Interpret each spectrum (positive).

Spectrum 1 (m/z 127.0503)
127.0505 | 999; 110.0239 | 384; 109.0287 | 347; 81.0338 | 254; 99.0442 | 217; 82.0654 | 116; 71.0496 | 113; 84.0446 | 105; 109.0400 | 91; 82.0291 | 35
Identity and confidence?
[M+H]+ of C5H6N2O2, probably Thymine, Cc1cnc(O)nc1O. RT 2.9 min.

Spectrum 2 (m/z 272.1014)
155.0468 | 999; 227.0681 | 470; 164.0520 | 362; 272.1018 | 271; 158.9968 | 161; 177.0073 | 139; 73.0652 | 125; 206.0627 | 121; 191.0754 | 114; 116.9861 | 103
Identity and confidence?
Small ions: 73.0652 C4H9O+. RT 1.3 min.

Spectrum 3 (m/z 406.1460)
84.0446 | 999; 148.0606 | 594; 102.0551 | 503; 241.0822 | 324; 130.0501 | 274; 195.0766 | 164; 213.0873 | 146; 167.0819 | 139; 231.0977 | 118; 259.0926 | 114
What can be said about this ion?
Likely H-Glu-Glu-Glu-OH, NC(CCC(=O)O)C(=O)NC(CCC(=O)O)C(=O)NC(CCC(=O)O)C(=O)O or a close isomer (C15H23N3O10, [M+H]+). (p = 0.71). RT 1.5 min.
Candidates for C15H23N3O10 [M+H]+, with the chance of each: H-Glu-Glu-Glu-OH, NC(CCC(=O)O)C(=O)NC(CCC(=O)O)C(=O)NC(CCC(=O)O)C(=O)O: 0.71; not listed: 0.29
Peak formulas, by exact mass: 84.0446 = C4H6NO+; 102.0551 = C4H8NO2+; 130.0501 = C5H8NO3+; 148.0606 = C5H10NO4+; 167.0819 = C8H11N2O2+; 195.0766 = C9H11N2O3+; 213.0873 = C9H13N2O4+ loss of C6H11NO6; 231.0977 = C9H15N2O5+ loss of C6H9NO5; 241.0822 = C10H13N2O5+ loss of C5H11NO5; 259.0926 = C10H15N2O6+ loss of C5H9NO4

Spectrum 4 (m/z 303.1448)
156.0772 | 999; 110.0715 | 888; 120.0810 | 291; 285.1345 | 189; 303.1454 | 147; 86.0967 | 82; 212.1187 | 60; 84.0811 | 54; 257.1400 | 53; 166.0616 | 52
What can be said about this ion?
[M+H]+ of C15H18N4O3; a weak lead is Phe-his, NC(Cc1ccccc1)C(=O)NC(Cc1cnc[nH]1)C(=O)O or something close to it. (p = 0.68). RT 1.7 min.
Candidates for C15H18N4O3 [M+H]+, with the chance of each: Phe-his, NC(Cc1ccccc1)C(=O)NC(Cc1cnc[nH]1)C(=O)O: 0.68; NC(Cc1ccccc1)C(=O)C(c1cnc[nH]1)C(N)C(=O)O: 0.05; not listed: 0.27
Peak formulas, by exact mass: 84.0811 = C5H10N+; 86.0967 = C5H12N+; 110.0715 = C5H8N3+ loss of C10H11NO3; 120.0810 = C8H10N+ loss of C7H9N3O3; 156.0772 = C6H10N3O2+ loss of C9H9NO; 166.0616 = C7H8N3O2+ loss of C8H11NO; 212.1187 = C13H14N3+ loss of C2H5NO3; 257.1400 = C14H17N4O+ loss of CH2O2; 285.1345 = C15H17N4O2+ loss of H2O; 303.1454 = C15H19N4O3+ (precursor)

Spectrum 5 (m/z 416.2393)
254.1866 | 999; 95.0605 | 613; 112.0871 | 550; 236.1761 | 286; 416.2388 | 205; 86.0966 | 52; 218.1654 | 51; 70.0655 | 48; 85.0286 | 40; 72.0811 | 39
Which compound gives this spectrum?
Likely formula C19H33N3O7 ([M+H]+, ion C19H34N3O7+). (p = 0.79). RT 1.3 min.
Peak formulas, by exact mass: 70.0655 = C4H8N+; 85.0286 = C4H5O2+; 86.0966 = C5H12N+; 95.0605 = C5H7N2+; 112.0871 = C5H10N3+; 218.1654 = C13H20N3+ loss of C6H14O7; 236.1761 = C13H22N3O+ loss of C6H12O6; 254.1866 = C13H24N3O2+ loss of C6H10O5; 416.2388 = C19H34N3O7+ (precursor)

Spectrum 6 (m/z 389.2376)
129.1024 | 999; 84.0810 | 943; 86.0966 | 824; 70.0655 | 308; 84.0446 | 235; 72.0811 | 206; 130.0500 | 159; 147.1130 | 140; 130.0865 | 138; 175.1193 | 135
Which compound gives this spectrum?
[M+H]+ of C17H32N4O6; a weak lead is glutamylleucyllysine, CC(C)CC(NC(=O)C(N)CCC(=O)O)C(=O)NC(CCCCN)C(=O)O or something close to it. Class: Polypeptides. (p = 0.52). RT 1.2 min.
Candidates for C17H32N4O6 [M+H]+, with the chance of each: glutamylleucyllysine, CC(C)CC(NC(=O)C(N)CCC(=O)O)C(=O)NC(CCCCN)C(=O)O: 0.21; leucylglutamyllysine, CC(C)CC(N)C(=O)NC(CCC(=O)O)C(=O)NC(CCCCN)C(=O)O: 0.09; glutamylisoleucyllysine, CCC(C)C(NC(=O)C(N)CCC(=O)O)C(=O)NC(CCCCN)C(=O)O: 0.06; IEK, CCC(C)C(N)C(=O)NC(CCC(=O)O)C(=O)NC(CCCCN)C(=O)O: 0.04; not listed: 0.60
Peak formulas, by exact mass: 70.0655 = C4H8N+; 72.0811 = C4H10N+; 84.0446 = C4H6NO+; 84.0810 = C5H10N+; 86.0966 = C5H12N+; 129.1024 = C6H13N2O+; 130.0500 = C5H8NO3+; 130.0865 = C6H12NO2+; 147.1130 = C6H15N2O2+; 175.1193 = C6H15N4O2+

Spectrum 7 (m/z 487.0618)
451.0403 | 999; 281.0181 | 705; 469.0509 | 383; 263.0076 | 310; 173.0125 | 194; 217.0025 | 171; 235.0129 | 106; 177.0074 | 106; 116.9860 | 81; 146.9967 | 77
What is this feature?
Likely metal adduct ion. (p = 0.52). RT 2.6 min.

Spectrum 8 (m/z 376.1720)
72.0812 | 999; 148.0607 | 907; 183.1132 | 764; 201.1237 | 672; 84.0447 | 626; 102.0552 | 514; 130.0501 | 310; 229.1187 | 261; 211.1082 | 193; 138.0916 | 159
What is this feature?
[M+H]+ of C15H25N3O8; a weak lead is Glu-Val-Glu, CC(C)C(NC(=O)C(N)CCC(=O)O)C(=O)NC(CCC(=O)O)C(=O)O or something close to it. Class: Polypeptides. (p = 0.64). RT 1.8 min.
Candidates for C15H25N3O8 [M+H]+, with the chance of each: Glu-Val-Glu, CC(C)C(NC(=O)C(N)CCC(=O)O)C(=O)NC(CCC(=O)O)C(=O)O: 0.64; not listed: 0.36
Peak formulas, by exact mass: 72.0812 = C4H10N+; 84.0447 = C4H6NO+; 102.0552 = C4H8NO2+; 130.0501 = C5H8NO3+; 138.0916 = C8H12NO+; 148.0607 = C5H10NO4+; 183.1132 = C9H15N2O2+ loss of C6H11NO6; 201.1237 = C9H17N2O3+ loss of C6H9NO5; 211.1082 = C10H15N2O3+ loss of C5H11NO5; 229.1187 = C10H17N2O4+ loss of C5H9NO4

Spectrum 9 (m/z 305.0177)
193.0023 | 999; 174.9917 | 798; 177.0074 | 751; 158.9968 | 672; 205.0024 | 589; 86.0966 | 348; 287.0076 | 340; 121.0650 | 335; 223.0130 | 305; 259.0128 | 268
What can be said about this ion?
Likely metal adduct ion. (p = 0.65). RT 2.4 min.

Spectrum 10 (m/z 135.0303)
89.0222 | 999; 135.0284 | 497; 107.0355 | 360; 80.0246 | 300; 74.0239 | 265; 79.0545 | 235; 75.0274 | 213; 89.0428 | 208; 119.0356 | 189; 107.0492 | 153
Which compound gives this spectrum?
Best ion formula, uncertain: C5H3N4O+. This ion alone may not settle the call. RT 1.5 min.

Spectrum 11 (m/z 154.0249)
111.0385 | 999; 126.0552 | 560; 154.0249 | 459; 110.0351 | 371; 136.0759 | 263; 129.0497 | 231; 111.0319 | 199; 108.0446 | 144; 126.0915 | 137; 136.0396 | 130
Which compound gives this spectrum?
Best ion formula, uncertain: C5H4N3O3+. The call may need more than this one scan. RT 2.3 min.

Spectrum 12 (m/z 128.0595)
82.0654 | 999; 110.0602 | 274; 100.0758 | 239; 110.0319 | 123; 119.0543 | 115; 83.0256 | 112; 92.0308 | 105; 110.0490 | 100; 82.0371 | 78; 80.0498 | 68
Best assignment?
Precursor loses H2O to 110.0490. Small ions: 82.0654 C5H8N+, 80.0498 C5H6N+. RT 2.2 min.

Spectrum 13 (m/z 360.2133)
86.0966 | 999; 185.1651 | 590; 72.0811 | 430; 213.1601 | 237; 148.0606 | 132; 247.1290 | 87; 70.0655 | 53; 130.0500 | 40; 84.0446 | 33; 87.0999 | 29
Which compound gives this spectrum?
[M+H]+ of C16H29N3O6; a weak lead is Ile-Val-Glu, CCC(C)C(N)C(=O)NC(C(=O)NC(CCC(=O)O)C(=O)O)C(C)C or something close to it. (p = 0.52). RT 1.3 min.
Candidates for C16H29N3O6 [M+H]+, with the chance of each: Ile-Val-Glu, CCC(C)C(N)C(=O)NC(C(=O)NC(CCC(=O)O)C(=O)O)C(C)C: 0.29; Leu-Val-Glu, CC(C)CC(N)C(=O)NC(C(=O)NC(CCC(=O)O)C(=O)O)C(C)C: 0.06; Val-Ile-Glu, CCC(C)C(NC(=O)C(N)C(C)C)C(=O)NC(CCC(=O)O)C(=O)O: 0.04; not listed: 0.61
Peak formulas, by exact mass: 70.0655 = C4H8N+; 72.0811 = C4H10N+; 86.0966 = C5H12N+; 130.0500 = C5H8NO3+; 148.0606 = C5H10NO4+; 185.1651 = C10H21N2O+ loss of C6H9NO5; 213.1601 = C11H21N2O2+ loss of C5H9NO4; 247.1290 = C10H19N2O5+ loss of C6H11NO

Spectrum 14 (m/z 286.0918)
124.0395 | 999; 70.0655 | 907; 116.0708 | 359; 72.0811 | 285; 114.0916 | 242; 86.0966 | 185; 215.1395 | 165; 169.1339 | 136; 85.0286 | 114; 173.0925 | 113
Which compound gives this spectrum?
Best ion formula, uncertain: C12H16NO7+. A better scan would help confirm this. (p = 0.84). RT 1.2 min.
Candidates for C12H15NO7 [M+H]+, with the chance of each: Buchananine, O=C(OCC1OC(O)C(O)C(O)C1O)c1cccnc1: 0.18; O=CC(O)C(O)C(O)C(O)COC(=O)c1ccncc1: 0.04; O=CC(O)C(O)C(O)C(O)COC(=O)c1cccnc1: 0.04; not listed: 0.74
Peak formulas, by exact mass: 70.0655 = C4H8N+; 72.0811 = C4H10N+; 85.0286 = C4H5O2+; 86.0966 = C5H12N+ loss of C7H4O7; 114.0916 = C6H12NO+ loss of C6H4O6; 116.0708 = C5H10NO2+ loss of C7H6O5; 124.0395 = C6H6NO2+ loss of C6H10O5

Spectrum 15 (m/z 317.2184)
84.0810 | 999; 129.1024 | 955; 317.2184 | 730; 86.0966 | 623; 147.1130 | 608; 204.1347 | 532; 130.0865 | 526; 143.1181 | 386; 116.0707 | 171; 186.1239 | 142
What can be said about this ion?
[M+H]+ of C14H28N4O4; a weak lead is isoleucylglycyllysine, CCC(C)C(N)C(=O)NCC(=O)NC(CCCCN)C(=O)O or something close to it. (p = 0.51). RT 1.2 min.
Candidates for C14H28N4O4 [M+H]+, with the chance of each: leucylglycyllysine, CC(C)CC(N)C(=O)NCC(=O)NC(CCCCN)C(=O)O: 0.15; isoleucylglycyllysine, CCC(C)C(N)C(=O)NCC(=O)NC(CCCCN)C(=O)O: 0.06; not listed: 0.79
Peak formulas, by exact mass: 84.0810 = C5H10N+; 86.0966 = C5H12N+; 116.0707 = C5H10NO2+; 129.1024 = C6H13N2O+ loss of C8H16N2O3; 130.0865 = C6H12NO2+ loss of C8H17N3O2; 143.1181 = C7H15N2O+ loss of C7H14N2O3; 147.1130 = C6H15N2O2+ loss of C8H14N2O2; 186.1239 = C8H16N3O2+ loss of C6H13NO2; 204.1347 = C8H18N3O3+ loss of C6H11NO; 317.2184 = C14H29N4O4+ (precursor)

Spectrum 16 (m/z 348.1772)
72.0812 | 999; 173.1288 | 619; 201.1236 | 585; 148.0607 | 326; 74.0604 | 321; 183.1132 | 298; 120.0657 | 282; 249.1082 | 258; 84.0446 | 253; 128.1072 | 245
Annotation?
[M+H]+ of C14H25N3O7; a weak lead is Val-Thr-Glu, CC(C)C(N)C(=O)NC(C(=O)NC(CCC(=O)O)C(=O)O)C(C)O or something close to it. (p = 0.51). RT 1.8 min.
Candidates for C14H25N3O7 [M+H]+, with the chance of each: Val-Thr-Glu, CC(C)C(N)C(=O)NC(C(=O)NC(CCC(=O)O)C(=O)O)C(C)O: 0.29; not listed: 0.71
Peak formulas, by exact mass: 72.0812 = C4H10N+; 74.0604 = C3H8NO+; 84.0446 = C4H6NO+; 120.0657 = C4H10NO3+; 128.1072 = C7H14NO+; 148.0607 = C5H10NO4+; 173.1288 = C8H17N2O2+ loss of C6H9NO5; 183.1132 = C9H15N2O2+ loss of C5H11NO5; 201.1236 = C9H17N2O3+ loss of C5H9NO4; 249.1082 = C9H17N2O6+ loss of C5H9NO

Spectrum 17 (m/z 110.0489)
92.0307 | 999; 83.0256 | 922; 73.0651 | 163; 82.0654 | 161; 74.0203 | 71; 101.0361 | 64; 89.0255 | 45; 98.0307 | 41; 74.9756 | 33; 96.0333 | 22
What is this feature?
Unassigned. RT 2.3 min.

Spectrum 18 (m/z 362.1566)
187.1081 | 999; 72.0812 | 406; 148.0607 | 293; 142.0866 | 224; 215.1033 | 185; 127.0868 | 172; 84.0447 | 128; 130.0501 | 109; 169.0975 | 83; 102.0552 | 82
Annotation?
[M+H]+ of C14H23N3O8; a weak lead is Asp-Val-Glu, CC(C)C(NC(=O)C(N)CC(=O)O)C(=O)NC(CCC(=O)O)C(=O)O or something close to it. Class: Polypeptides. (p = 0.53). RT 2.4 min.
Candidates for C14H23N3O8 [M+H]+, with the chance of each: Asp-Val-Glu, CC(C)C(NC(=O)C(N)CC(=O)O)C(=O)NC(CCC(=O)O)C(=O)O: 0.42; Val-Asp-Glu, CC(C)C(N)C(=O)NC(CC(=O)O)C(=O)NC(CCC(=O)O)C(=O)O: 0.07; not listed: 0.51
Peak formulas, by exact mass: 72.0812 = C4H10N+; 84.0447 = C4H6NO+; 102.0552 = C4H8NO2+; 127.0868 = C6H11N2O+; 130.0501 = C5H8NO3+; 142.0866 = C7H12NO2+; 148.0607 = C5H10NO4+; 169.0975 = C8H13N2O2+ loss of C6H11NO6; 187.1081 = C8H15N2O3+ loss of C6H9NO5; 215.1033 = C9H15N2O4+ loss of C5H9NO4

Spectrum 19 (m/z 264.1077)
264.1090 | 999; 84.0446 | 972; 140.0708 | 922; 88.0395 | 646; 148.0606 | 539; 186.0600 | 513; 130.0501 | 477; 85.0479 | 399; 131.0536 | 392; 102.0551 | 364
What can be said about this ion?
Best ion formula, uncertain: C10H18NO7+. Class: Carboxylic acids and derivatives. (p = 0.83). RT 1.5 min.
Peak formulas, by exact mass: 84.0446 = C4H6NO+ loss of C6H12O6; 88.0395 = C3H6NO2+ loss of C7H12O5; 102.0551 = C4H8NO2+ loss of C6H10O5; 130.0501 = C5H8NO3+ loss of C5H10O4; 140.0708 = C7H10NO2+ loss of C3H8O5; 148.0606 = C5H10NO4+ loss of C5H8O3; 264.1090 = C10H18NO7+ (precursor)

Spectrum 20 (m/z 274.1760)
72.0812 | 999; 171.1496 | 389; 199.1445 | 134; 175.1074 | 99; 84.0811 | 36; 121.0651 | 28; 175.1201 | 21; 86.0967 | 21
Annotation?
[M+H]+ of C12H23N3O4; a weak lead is Val-Val-Gly, CC(C)C(N)C(=O)NC(C(=O)NCC(=O)O)C(C)C or something close to it. (p = 0.59). RT 1.9 min.
Candidates for C12H23N3O4 [M+H]+, with the chance of each: Val-Val-Gly, CC(C)C(N)C(=O)NC(C(=O)NCC(=O)O)C(C)C: 0.59; not listed: 0.41
Peak formulas, by exact mass: 72.0812 = C4H10N+; 171.1496 = C9H19N2O+ loss of C3H5NO3; 175.1074 = C7H15N2O3+ loss of C5H9NO; 199.1445 = C10H19N2O2+ loss of C2H5NO2

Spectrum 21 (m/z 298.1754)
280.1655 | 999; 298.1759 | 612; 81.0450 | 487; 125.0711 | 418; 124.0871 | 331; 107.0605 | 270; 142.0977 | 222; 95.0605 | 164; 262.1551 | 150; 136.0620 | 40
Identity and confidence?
Likely formula C14H23N3O4 ([M+H]+, ion C14H24N3O4+). (p = 0.85). RT 1.6 min.
Candidates for C14H23N3O4 [M+H]+, with the chance of each: O=C(O)CCCCCCC(=O)NC(CO)Cc1cnc[nH]1 (in silico): 0.17; not listed: 0.83
Peak formulas, by exact mass: 81.0450 = C4H5N2+; 95.0605 = C5H7N2+; 107.0605 = C6H7N2+ loss of C8H17NO4; 124.0871 = C6H10N3+ loss of C8H14O4; 125.0711 = C6H9N2O+ loss of C8H15NO3; 142.0977 = C6H12N3O+ loss of C8H12O3; 262.1551 = C14H20N3O2+ loss of 2 H2O; 280.1655 = C14H22N3O3+ loss of H2O; 298.1759 = C14H24N3O4+ (precursor)

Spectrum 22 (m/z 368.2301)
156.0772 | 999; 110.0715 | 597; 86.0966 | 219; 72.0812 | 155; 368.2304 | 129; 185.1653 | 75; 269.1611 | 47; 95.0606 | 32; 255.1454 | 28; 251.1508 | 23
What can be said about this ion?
Likely formula C17H29N5O4 ([M+H]+, ion C17H30N5O4+). Class: Polypeptides. (p = 0.99). RT 1.8 min.
Candidates for C17H29N5O4 [M+H]+, with the chance of each: CCC(C)C(N)C(=O)NC(C(=O)NC(Cc1cnc[nH]1)C(=O)O)C(C)C: 0.30; CC(C)CC(N)C(=O)NC(C(=O)NC(Cc1cnc[nH]1)C(=O)O)C(C)C: 0.03; not listed: 0.67
Peak formulas, by exact mass: 72.0812 = C4H10N+; 86.0966 = C5H12N+; 110.0715 = C5H8N3+; 156.0772 = C6H10N3O2+; 185.1653 = C10H21N2O+ loss of C7H9N3O3; 269.1611 = C12H21N4O3+ loss of C5H9NO; 368.2304 = C17H30N5O4+ (precursor)

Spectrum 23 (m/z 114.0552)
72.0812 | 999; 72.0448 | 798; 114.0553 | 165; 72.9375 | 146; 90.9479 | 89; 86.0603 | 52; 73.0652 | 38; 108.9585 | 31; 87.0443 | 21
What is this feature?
Best ion formula, uncertain: C5H8NO2+. RT 1.9 min.

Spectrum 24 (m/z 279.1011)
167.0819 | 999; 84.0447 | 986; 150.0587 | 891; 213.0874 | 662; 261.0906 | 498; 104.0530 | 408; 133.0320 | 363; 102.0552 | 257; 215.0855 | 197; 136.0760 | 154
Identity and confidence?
[M+H]+ of C10H18N2O5S; a weak lead is Glu-Met, CSCCC(NC(=O)C(N)CCC(=O)O)C(=O)O or something close to it. Class: Carboxylic acids and derivatives. (p = 0.52). RT 2.1 min.
Candidates for C10H18N2O5S [M+H]+, with the chance of each: Glu-Met, CSCCC(NC(=O)C(N)CCC(=O)O)C(=O)O: 0.52; gamma-Glutamylmethionine, CSCCC(NC(=O)CCC(N)C(=O)O)C(=O)O: 0.05; not listed: 0.43
Peak formulas, by exact mass: 84.0447 = C4H6NO+ loss of C6H13NO4S; 102.0552 = C4H8NO2+ loss of C6H11NO3S; 104.0530 = C4H10NS+ loss of C6H9NO5; 133.0320 = C5H9O2S+ loss of C5H10N2O3; 136.0760 = C8H10NO+ loss of C2H9NO4S; 150.0587 = C5H12NO2S+ loss of C5H7NO3; 167.0819 = C8H11N2O2+ loss of C2H8O3S; 213.0874 = C9H13N2O4+ loss of CH6OS; 215.0855 = C9H15N2O2S+ loss of CH2O2 + H2O; 261.0906 = C10H17N2O4S+ loss of H2O

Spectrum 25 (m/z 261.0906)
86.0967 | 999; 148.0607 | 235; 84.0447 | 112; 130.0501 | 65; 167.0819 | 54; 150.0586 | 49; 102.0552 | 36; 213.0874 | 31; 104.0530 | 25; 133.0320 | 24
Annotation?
Likely formula C10H16N2O4S ([M+H]+, ion C10H17N2O4S+). Class: Carboxylic acids and derivatives. (p = 0.71). RT 2.1 min.
Candidates, with the chance of each: PyroGlu-Met, CSCCC(NC(=O)C1CCC(=O)N1)C(=O)O as [M+H]+: 0.16; Glu-Met, CSCCC(NC(=O)C(N)CCC(=O)O)C(=O)O as [M+H-H2O]+: 0.08; Met-Glu, CSCCC(N)C(=O)NC(CCC(=O)O)C(=O)O as [M+H-H2O]+: 0.05; not listed: 0.71
Peak formulas, by exact mass: 84.0447 = C4H6NO+ loss of C6H11NO3S; 86.0967 = C5H12N+ loss of C5H5NO4S; 130.0501 = C5H8NO3+ loss of C5H9NOS; 148.0607 = C5H10NO4+ loss of C5H7NS; 150.0586 = C5H12NO2S+ loss of C5H5NO2; 167.0819 = C8H11N2O2+ loss of C2H6O2S

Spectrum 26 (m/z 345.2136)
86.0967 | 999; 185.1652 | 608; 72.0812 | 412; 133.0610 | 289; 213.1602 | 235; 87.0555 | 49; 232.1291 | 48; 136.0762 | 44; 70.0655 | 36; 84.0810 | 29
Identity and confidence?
Likely formula C15H28N4O5 ([M+H]+, ion C15H29N4O5+). Class: Polypeptides. (p = 0.99). RT 2.4 min.
Candidates for C15H28N4O5 [M+H]+, with the chance of each: Val-Leu-Asn, CC(C)CC(NC(=O)C(N)C(C)C)C(=O)NC(CC(N)=O)C(=O)O: 0.21; Val-Ile-Asn, CCC(C)C(NC(=O)C(N)C(C)C)C(=O)NC(CC(N)=O)C(=O)O: 0.08; not listed: 0.71
Peak formulas, by exact mass: 72.0812 = C4H10N+; 86.0967 = C5H12N+; 87.0555 = C3H7N2O+; 133.0610 = C4H9N2O3+; 136.0762 = C8H10NO+; 185.1652 = C10H21N2O+ loss of C5H8N2O4; 213.1602 = C11H21N2O2+ loss of C4H8N2O3; 232.1291 = C9H18N3O4+ loss of C6H11NO

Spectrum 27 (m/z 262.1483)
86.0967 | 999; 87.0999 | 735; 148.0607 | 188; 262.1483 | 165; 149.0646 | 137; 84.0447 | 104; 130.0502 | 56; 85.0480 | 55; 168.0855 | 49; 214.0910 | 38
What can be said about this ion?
Small ions: 130.0502 C5H8NO3+, 86.0967 C5H12N+, 84.0447 C4H6NO+. Commonly read as 86.0967 (leucine or isoleucine immonium), though other structures fit. RT 1.9 min.

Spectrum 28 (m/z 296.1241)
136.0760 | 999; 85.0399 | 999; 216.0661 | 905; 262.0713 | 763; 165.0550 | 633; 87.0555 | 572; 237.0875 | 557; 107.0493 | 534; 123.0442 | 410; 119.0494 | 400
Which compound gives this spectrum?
[M+H]+ of C13H17N3O5; a weak lead is Asparaginyl-Tyrosine, NC(=O)CC(N)C(=O)NC(Cc1ccc(O)cc1)C(=O)O or something close to it. Class: Carboxylic acids and derivatives. (p = 0.61). RT 2.6 min.
Candidates for C13H17N3O5 [M+H]+, with the chance of each: Asparaginyl-Tyrosine, NC(=O)CC(N)C(=O)NC(Cc1ccc(O)cc1)C(=O)O: 0.61; not listed: 0.39
Peak formulas, by exact mass: 85.0399 = C3H5N2O+; 87.0555 = C3H7N2O+; 107.0493 = C7H7O+ loss of C6H11N3O4; 119.0494 = C8H7O+ loss of C5H11N3O4; 123.0442 = C7H7O2+ loss of C6H11N3O3; 136.0760 = C8H10NO+ loss of C5H8N2O4; 165.0550 = C9H9O3+ loss of C4H9N3O2; 216.0661 = C12H10NO3+ loss of CH8N2O2; 237.0875 = C11H13N2O4+ loss of C2H5NO

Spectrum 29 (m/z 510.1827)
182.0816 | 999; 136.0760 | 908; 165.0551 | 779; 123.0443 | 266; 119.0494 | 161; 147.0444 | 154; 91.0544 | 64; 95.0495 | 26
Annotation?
Tentative formulas, best first: C20H32NO14+ 0.88. Assuming C20H32NO14+: peaks explained: 182.0816 C9H12NO3+, 165.0551 C9H9O3+, 147.0444 C9H7O2+, 123.0443 C7H7O2+, 119.0494 C8H7O+, 91.0544 C7H7+. RT 1.9 min.

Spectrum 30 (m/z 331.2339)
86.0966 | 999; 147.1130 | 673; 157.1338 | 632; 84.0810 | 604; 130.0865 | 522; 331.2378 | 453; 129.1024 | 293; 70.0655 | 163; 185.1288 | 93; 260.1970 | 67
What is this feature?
[M+H]+ of C15H30N4O4; a weak lead is alanylisoleucyllysine, CCC(C)C(NC(=O)C(C)N)C(=O)NC(CCCCN)C(=O)O or something close to it. Class: Polypeptides. (p = 0.51). RT 1.2 min.
Candidates for C15H30N4O4 [M+H]+, with the chance of each: alanylisoleucyllysine, CCC(C)C(NC(=O)C(C)N)C(=O)NC(CCCCN)C(=O)O: 0.08; alanylleucyllysine, CC(C)CC(NC(=O)C(C)N)C(=O)NC(CCCCN)C(=O)O: 0.06; not listed: 0.86
Peak formulas, by exact mass: 70.0655 = C4H8N+; 84.0810 = C5H10N+; 86.0966 = C5H12N+; 129.1024 = C6H13N2O+; 130.0865 = C6H12NO2+; 147.1130 = C6H15N2O2+ loss of C9H16N2O2; 157.1338 = C8H17N2O+ loss of C7H14N2O3; 185.1288 = C9H17N2O2+ loss of C6H14N2O2; 260.1970 = C12H26N3O3+ loss of C3H5NO; 331.2378 = C15H31N4O4+ (precursor)

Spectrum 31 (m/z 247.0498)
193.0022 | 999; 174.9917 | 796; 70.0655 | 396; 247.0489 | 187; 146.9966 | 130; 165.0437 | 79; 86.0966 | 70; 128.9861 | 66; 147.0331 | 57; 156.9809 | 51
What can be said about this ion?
Likely metal adduct ion. (p = 0.75). RT 2.2 min.

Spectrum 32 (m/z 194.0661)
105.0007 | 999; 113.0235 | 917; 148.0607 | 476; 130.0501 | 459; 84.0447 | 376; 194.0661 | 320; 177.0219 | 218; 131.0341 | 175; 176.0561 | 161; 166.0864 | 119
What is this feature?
Likely formula C6H11NO6 ([M+H]+, ion C6H12NO6+). (p = 0.71). RT 1.5 min.
Candidates for C6H11NO6 [M+H]+, with the chance of each: Glucuronamide, NC(=O)C1OC(O)C(O)C(O)C1O: 0.25; 2-amino-2-deoxy-alpha-l-altropyranuronic acid, NC1C(O)OC(C(=O)O)C(O)C1O: 0.10; not listed: 0.65
Peak formulas, by exact mass: 84.0447 = C4H6NO+ loss of C2H6O5; 113.0235 = C5H5O3+ loss of CH7NO3; 130.0501 = C5H8NO3+ loss of CH2O2 + H2O; 131.0341 = C5H7O4+ loss of CH5NO2; 148.0607 = C5H10NO4+ loss of CH2O2; 176.0561 = C6H10NO5+ loss of H2O; 194.0661 = C6H12NO6+ (precursor)

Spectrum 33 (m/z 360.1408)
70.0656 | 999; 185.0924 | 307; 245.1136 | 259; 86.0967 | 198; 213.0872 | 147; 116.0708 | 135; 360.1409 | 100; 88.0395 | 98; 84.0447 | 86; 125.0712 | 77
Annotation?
[M+H]+ of C14H21N3O8; a weak lead is Asp-Pro-Glu, NC(CC(=O)O)C(=O)N1CCCC1C(=O)NC(CCC(=O)O)C(=O)O or something close to it. (p = 0.50). RT 1.8 min.
Candidates for C14H21N3O8 [M+H]+, with the chance of each: Asp-Pro-Glu, NC(CC(=O)O)C(=O)N1CCCC1C(=O)NC(CCC(=O)O)C(=O)O: 0.50; not listed: 0.50
Peak formulas, by exact mass: 70.0656 = C4H8N+; 84.0447 = C4H6NO+; 86.0967 = C5H12N+; 88.0395 = C3H6NO2+; 116.0708 = C5H10NO2+; 125.0712 = C6H9N2O+; 185.0924 = C8H13N2O3+ loss of C6H9NO5; 213.0872 = C9H13N2O4+ loss of C5H9NO4; 245.1136 = C10H17N2O5+ loss of C4H5NO3; 360.1409 = C14H22N3O8+ (precursor)

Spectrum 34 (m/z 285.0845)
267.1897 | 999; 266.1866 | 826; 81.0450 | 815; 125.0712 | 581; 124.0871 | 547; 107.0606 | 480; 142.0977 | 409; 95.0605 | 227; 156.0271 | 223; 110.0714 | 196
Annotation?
Best ion formula, uncertain: C10H18KN2O5+. This ion alone may not settle the call. RT 1.4 min.

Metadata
Organism or sample type: Solanum lycopersicum
Mass spectrometer: Q Exactive
Material: Endocarp
Extract: methanol-water (1:1)
Method: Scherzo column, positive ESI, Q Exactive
Study: Tomato Endophyte Positive Mode
